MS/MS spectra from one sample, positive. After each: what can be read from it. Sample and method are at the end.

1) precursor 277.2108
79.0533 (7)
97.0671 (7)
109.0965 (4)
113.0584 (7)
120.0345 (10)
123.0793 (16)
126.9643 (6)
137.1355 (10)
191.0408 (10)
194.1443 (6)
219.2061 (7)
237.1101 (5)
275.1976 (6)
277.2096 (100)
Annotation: The ion is C16H30NaO2+. Another ion of the same compound would help confirm this. Eluted at 9.5 min.

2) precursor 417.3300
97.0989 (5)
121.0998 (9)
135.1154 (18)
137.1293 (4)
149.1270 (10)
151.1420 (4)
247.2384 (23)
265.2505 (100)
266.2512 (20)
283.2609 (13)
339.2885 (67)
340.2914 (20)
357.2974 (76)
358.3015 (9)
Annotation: Ranked ion formulas (unconfirmed): C22H45N2O5+ (score 0.53, explains 77%). The first would be C22H44N2O5 as [M+H]+. Under C22H45N2O5+: peaks explained: 357.2974 C21H41O4+, 339.2885 C21H39O3+, 283.2609 C18H35O2+, 265.2505 C18H33O+, 149.1270 C6H17N2O2+, 135.1154 C10H15+, 121.0998 C9H13+, 97.0989 C7H13+. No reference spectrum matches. Eluted at 9.8 min.

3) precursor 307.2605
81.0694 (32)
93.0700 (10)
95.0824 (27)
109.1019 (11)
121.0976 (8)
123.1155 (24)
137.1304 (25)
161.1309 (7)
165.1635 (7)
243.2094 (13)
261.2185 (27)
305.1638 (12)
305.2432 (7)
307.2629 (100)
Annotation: Probably FA 18:3 ethyl ester, C20H34O2, as [M+H]+. (p = 0.89). Eluted at 9.4 min.
Peak assignments: m/z 307.2629 C20H35O2+ precursor | m/z 261.2185 C18H29O+ (C2H6O lost) | m/z 243.2094 C18H27+ (C2H8O2 lost) | m/z 165.1635 C12H21+ | m/z 161.1309 C12H17+ | m/z 137.1304 C10H17+ | m/z 123.1155 C9H15+ | m/z 93.0700 C7H9+ | m/z 81.0694 C6H9+

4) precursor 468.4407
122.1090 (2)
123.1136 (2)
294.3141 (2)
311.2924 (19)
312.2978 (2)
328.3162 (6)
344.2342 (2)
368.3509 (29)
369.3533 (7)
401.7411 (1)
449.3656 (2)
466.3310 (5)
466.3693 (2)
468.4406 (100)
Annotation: Tentative composition C29H58NO3+. This scan alone may not settle the call. (p = 0.87). Eluted at 9.3 min.
Peak assignments: m/z 468.4406 C29H58NO3+ precursor | m/z 368.3509 C23H46NO2+ | m/z 328.3162 C20H42NO2+ | m/z 311.2924 C20H39O2+ | m/z 294.3141 C20H40N+
Chance of each structure for C29H57NO3 [M+H]+: CCCCCCCCCCCCCCCCCC(=O)OCCN1C(C)(C)CC(O)CC1(C)C (8%) | CCCCCCCCCCCCCCCCCCOC(=O)CN1C(C)(C)CC(O)CC1(C)C (4%) | none of these (88%)

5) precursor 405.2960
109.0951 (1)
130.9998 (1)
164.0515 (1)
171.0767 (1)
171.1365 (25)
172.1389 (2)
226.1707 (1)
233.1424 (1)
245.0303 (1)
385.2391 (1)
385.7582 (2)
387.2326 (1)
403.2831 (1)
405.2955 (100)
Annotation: Ranked ion formulas (unconfirmed): C25H41O4+ (score 0.17, explains 37%). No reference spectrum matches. Eluted at 9.9 min.

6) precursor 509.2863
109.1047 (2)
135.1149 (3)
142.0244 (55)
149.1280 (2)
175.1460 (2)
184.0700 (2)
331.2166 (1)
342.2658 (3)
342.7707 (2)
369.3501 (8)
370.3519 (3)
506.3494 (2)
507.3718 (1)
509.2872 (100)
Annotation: Tentative composition C29H42NaO6+. This scan alone may not settle the call. (p = 0.82). Eluted at 9.6 min.
Peak assignments: m/z 509.2872 C29H42NaO6+ precursor | m/z 135.1149 C10H15+

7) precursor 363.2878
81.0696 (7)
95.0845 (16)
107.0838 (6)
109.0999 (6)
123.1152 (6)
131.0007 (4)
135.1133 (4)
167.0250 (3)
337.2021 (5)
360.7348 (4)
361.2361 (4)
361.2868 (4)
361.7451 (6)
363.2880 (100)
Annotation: Tentative composition C23H39O3+. Eluted at 9.4 min.

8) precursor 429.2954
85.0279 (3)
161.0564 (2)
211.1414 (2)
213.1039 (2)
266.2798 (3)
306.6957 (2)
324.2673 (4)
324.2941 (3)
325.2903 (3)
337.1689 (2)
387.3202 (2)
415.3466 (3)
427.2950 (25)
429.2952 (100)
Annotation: Tentative composition C25H42NaO4+. Another ion of the same compound would help confirm this. Eluted at 9.8 min.

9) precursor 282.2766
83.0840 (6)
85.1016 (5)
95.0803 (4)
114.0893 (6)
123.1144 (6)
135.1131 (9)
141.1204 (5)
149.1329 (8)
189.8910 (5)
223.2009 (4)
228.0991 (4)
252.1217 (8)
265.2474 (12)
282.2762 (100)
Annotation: The ion is C18H36NO+. Eluted at 9.6 min.

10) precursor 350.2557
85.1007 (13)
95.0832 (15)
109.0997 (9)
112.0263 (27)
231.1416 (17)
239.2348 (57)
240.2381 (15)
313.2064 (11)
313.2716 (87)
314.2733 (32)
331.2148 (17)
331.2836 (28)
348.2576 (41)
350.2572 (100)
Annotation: Fragments with one fitting formula: 85.1007 C6H13+. No formula scored well. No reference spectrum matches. Eluted at 9.5 min.

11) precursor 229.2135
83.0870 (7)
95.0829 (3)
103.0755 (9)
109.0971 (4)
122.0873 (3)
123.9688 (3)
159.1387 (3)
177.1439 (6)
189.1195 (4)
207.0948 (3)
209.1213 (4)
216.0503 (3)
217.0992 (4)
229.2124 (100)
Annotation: Tentative composition C14H29O2+. This scan alone may not settle the call. Eluted at 9.2 min.

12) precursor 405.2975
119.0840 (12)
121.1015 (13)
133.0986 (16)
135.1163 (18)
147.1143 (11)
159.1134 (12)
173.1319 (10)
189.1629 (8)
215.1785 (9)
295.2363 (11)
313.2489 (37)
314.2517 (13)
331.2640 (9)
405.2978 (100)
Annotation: Probably MG 22:5, C25H40O4, as [M+H]+. This scan alone may not settle the call. (p = 0.84). Eluted at 9.2 min.
Peak assignments: m/z 405.2978 C25H41O4+ precursor | m/z 313.2489 C22H33O+ (C3H8O3 lost) | m/z 295.2363 C22H31+ | m/z 215.1785 C16H23+ | m/z 189.1629 C14H21+ | m/z 173.1319 C13H17+ | m/z 147.1143 C11H15+ | m/z 135.1163 C10H15+ | m/z 133.0986 C10H13+ | m/z 121.1015 C9H13+ | m/z 119.0840 C9H11+

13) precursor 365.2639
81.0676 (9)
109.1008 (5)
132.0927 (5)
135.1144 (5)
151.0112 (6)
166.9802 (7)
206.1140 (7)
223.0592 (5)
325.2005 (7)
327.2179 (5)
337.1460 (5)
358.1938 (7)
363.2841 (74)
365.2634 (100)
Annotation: The ion is C20H38NaO4+. Another ion of the same compound would help confirm this. Eluted at 9.4 min.

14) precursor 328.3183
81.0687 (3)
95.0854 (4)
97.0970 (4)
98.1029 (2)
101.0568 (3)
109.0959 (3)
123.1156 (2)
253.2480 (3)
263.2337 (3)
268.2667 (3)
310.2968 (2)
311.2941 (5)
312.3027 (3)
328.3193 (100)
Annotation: The ion is C20H42NO2+. Eluted at 10.0 min.

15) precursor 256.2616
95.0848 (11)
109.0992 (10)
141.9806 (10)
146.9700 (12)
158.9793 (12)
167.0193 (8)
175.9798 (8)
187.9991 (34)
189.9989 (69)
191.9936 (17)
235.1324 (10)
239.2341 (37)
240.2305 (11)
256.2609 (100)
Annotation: Tentative composition C16H34NO+. This scan alone may not settle the call. Much of the strong signal is not assigned to this ion. Eluted at 9.4 min.

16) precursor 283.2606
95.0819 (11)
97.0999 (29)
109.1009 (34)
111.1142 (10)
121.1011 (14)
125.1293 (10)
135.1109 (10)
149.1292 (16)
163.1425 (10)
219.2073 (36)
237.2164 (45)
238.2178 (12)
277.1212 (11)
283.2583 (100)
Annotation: The ion is C18H35O2+. Eluted at 9.4 min.

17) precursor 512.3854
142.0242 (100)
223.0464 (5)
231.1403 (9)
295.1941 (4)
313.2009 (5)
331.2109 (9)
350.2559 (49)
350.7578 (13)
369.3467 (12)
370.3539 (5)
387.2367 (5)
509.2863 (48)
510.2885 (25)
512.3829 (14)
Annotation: Tentative composition C29H55NO4P+. This scan alone may not settle the call. (p = 0.75). Eluted at 9.6 min.
Peak assignments: m/z 512.3829 C29H55NO4P+ precursor | m/z 369.3467 C27H45+

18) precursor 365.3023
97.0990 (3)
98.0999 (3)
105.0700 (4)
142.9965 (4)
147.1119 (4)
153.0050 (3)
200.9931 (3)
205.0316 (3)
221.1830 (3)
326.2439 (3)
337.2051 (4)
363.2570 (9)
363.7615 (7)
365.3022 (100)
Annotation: Tentative composition C23H41O3+. This scan alone may not settle the call. Eluted at 10.0 min.

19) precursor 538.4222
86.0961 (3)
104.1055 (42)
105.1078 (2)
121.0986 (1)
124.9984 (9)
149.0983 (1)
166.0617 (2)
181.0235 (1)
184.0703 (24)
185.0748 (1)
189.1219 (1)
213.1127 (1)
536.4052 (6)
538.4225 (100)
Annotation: A weak lead: LPC O-20:0, C28H60NO6P, [M+H]+. (p = 0.68). Eluted at 9.8 min.
Peak assignments: m/z 538.4225 C28H61NO6P+ precursor | m/z 184.0703 C5H15NO4P+ | m/z 166.0617 C5H13NO3P+ | m/z 124.9984 C2H6O4P+ | m/z 104.1055 C5H14NO+ | m/z 86.0961 C5H12N+

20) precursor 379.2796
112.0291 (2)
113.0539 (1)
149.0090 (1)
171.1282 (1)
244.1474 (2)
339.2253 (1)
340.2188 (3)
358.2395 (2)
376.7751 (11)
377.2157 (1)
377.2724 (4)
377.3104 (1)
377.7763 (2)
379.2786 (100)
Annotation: The ion is C21H40NaO4+. Another ion of the same compound would help confirm this. Eluted at 9.7 min.

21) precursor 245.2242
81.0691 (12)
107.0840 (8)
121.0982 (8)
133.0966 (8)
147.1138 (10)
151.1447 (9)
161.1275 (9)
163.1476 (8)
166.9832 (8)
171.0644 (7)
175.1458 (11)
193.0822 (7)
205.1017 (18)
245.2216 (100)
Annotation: Tentative composition C18H29+. Eluted at 9.2 min.

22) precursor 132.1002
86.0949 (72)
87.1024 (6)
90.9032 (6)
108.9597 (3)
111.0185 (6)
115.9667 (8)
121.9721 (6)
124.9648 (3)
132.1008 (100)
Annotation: [M+H]+ of C6H13NO2; a weak lead is Leucine, CC(C)CC(N)C(=O)O or something close to it. This scan alone may not settle the call. (p = 0.51). Eluted at 9.3 min.
Peak assignments: m/z 132.1008 C6H14NO2+ precursor | m/z 86.0949 C5H12N+ (CH2O2 lost)
Chance of each structure for C6H13NO2 [M+H]+: Leucine, CC(C)CC(N)C(=O)O (51%) | Isoleucine, CCC(C)C(N)C(=O)O (6%) | none of these (43%)

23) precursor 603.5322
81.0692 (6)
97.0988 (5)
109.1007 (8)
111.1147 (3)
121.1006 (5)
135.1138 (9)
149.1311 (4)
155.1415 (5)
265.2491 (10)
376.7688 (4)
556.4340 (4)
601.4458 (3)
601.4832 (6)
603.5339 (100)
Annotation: Tentative composition C39H71O4+. Eluted at 9.7 min.

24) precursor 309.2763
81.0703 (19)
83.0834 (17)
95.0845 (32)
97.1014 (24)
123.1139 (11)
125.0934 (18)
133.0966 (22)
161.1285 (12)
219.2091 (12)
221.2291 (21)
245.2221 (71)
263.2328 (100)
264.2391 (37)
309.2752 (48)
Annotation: The ion is C20H37O2+. (p = 0.99). Eluted at 9.9 min.
Peak assignments: m/z 309.2752 C20H37O2+ precursor | m/z 263.2328 C18H31O+ (C2H6O lost) | m/z 245.2221 C18H29+ (C2H8O2 lost) | m/z 219.2091 C16H27+ (C4H10O2 lost) | m/z 125.0934 C8H13O+ | m/z 97.1014 C7H13+ | m/z 95.0845 C7H11+ | m/z 83.0834 C6H11+ | m/z 81.0703 C6H9+

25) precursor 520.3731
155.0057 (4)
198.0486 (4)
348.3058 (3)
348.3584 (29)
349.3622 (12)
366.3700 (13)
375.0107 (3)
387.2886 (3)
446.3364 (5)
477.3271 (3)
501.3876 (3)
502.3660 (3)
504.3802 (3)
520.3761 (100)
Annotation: Probably LPE O-22:2, C27H54NO6P, as [M+H]+. (p = 0.75). Eluted at 9.7 min.
Peak assignments: m/z 520.3761 C27H55NO6P+ precursor | m/z 477.3271 C25H50O6P+ (C2H5N lost) | m/z 446.3364 C24H49NO4P+ (C3H6O2 lost) | m/z 387.2886 C25H39O3+ | m/z 366.3700 C24H48NO+ | m/z 348.3584 C24H46N+

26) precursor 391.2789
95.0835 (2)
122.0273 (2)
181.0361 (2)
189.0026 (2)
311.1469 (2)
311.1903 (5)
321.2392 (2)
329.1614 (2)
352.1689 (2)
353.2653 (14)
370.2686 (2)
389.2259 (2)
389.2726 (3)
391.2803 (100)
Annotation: Tentative composition C22H40NaO4+. Another ion of the same compound would help confirm this. Eluted at 9.5 min.

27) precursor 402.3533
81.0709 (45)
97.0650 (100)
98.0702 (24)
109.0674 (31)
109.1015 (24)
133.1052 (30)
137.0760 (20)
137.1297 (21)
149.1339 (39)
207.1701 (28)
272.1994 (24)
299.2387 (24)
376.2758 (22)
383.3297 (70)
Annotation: Fragments with one fitting formula: 109.1015 C8H13+, 97.0650 C6H9O+. No formula scored well. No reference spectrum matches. Eluted at 9.8 min.

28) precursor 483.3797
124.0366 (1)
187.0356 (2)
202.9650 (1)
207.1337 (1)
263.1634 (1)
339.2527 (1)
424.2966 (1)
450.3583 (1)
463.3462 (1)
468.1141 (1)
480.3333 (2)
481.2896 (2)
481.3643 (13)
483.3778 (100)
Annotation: Tentative composition C30H52NaO3+. This scan alone may not settle the call. Eluted at 9.9 min.

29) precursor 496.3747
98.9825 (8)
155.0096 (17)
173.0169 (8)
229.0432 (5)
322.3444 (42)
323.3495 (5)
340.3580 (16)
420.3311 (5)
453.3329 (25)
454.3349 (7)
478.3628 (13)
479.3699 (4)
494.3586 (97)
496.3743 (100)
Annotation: The ion is C25H55NO6P+. Eluted at 9.6 min.

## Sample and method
Organism or sample type: Mus musculus
Mass spectrometer: maXis
Preparation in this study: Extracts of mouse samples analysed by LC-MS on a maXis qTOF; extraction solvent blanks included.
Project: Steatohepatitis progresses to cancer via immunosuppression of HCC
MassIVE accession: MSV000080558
